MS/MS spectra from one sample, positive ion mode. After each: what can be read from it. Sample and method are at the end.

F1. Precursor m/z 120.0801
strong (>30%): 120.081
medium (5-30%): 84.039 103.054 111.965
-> Best ion formula, uncertain: C8H10N+. Eluted at 0.8 min.

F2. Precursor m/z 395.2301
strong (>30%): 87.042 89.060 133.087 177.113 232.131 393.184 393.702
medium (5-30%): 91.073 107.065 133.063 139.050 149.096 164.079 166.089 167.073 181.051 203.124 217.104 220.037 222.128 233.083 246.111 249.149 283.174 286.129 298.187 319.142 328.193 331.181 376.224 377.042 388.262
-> Best ion formula, uncertain: C18H35O9+. This scan alone may not settle the call. Eluted at 3.2 min.

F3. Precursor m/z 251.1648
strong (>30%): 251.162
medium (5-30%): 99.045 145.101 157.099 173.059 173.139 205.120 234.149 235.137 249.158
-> Best ion formula, uncertain: C15H23O3+. This scan alone may not settle the call. Eluted at 3.9 min.

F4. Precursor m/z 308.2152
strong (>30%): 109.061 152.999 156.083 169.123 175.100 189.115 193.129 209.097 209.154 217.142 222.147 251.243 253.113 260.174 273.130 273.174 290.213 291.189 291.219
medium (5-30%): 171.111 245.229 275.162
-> Neutral losses: NH3 to 291.189. No confident formula. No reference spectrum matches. Eluted at 4.0 min.

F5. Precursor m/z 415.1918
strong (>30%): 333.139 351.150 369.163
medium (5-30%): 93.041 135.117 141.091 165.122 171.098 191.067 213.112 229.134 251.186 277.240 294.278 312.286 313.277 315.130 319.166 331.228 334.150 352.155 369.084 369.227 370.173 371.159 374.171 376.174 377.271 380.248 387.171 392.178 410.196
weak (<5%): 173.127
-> Neutral losses: CH3NO to 370.173. By mass alone: 135.117 C10H15+. No confident formula. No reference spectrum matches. Eluted at 4.6 min.

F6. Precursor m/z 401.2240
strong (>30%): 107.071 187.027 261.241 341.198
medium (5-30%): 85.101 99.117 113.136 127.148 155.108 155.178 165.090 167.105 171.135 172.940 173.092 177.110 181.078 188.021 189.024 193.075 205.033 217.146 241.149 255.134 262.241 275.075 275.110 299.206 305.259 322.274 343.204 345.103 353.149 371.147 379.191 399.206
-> By mass alone: 127.148 C9H19+, 99.117 C7H15+, 85.101 C6H13+. No confident formula. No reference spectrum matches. Eluted at 5.0 min.

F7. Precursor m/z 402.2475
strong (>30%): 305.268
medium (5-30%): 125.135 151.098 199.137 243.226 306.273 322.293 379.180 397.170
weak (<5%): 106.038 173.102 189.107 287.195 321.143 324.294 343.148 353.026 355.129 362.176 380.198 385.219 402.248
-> Likely formula C17H36O7S ([M+NH4]+, ion C17H40NO7S+). This scan alone may not settle the call. Eluted at 5.3 min.
Chance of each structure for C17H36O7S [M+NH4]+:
0.34 2-[2-(2-undecoxyethoxy)ethoxy]ethyl hydrogen sulfate, CCCCCCCCCCCOCCOCCOCCOS(=O)(=O)O
0.66 none of these
Fragment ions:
402.248 C17H40NO7S+ precursor
305.268 C17H37O4+

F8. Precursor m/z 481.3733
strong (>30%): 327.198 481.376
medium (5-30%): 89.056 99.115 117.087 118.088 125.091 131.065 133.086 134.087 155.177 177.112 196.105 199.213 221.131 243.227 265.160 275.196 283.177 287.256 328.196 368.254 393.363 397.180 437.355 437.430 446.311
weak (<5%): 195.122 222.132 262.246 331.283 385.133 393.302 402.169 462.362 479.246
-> Best ion formula, uncertain: C25H53O8+. The call may need more than this one scan. Eluted at 5.6 min.

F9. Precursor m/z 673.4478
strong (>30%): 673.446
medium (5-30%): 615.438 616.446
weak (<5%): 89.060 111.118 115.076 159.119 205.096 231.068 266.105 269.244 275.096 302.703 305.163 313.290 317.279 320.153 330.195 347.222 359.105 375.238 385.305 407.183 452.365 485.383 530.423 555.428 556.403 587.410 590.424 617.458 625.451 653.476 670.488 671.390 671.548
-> By mass alone: 115.076 C6H11O2+, 111.118 C8H15+, 89.060 C4H9O2+. Possible markers: 89.060 (polyethylene glycol unit). No confident formula. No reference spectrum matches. Eluted at 8.1 min.

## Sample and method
Organism: Homo sapiens
MS platform: maXis
Preparation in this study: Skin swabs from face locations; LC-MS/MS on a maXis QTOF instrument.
Sample metadata: time: day 14, 24 hours after use; material: facial skin swab; treatment: Colgate facial cleanser
Dataset: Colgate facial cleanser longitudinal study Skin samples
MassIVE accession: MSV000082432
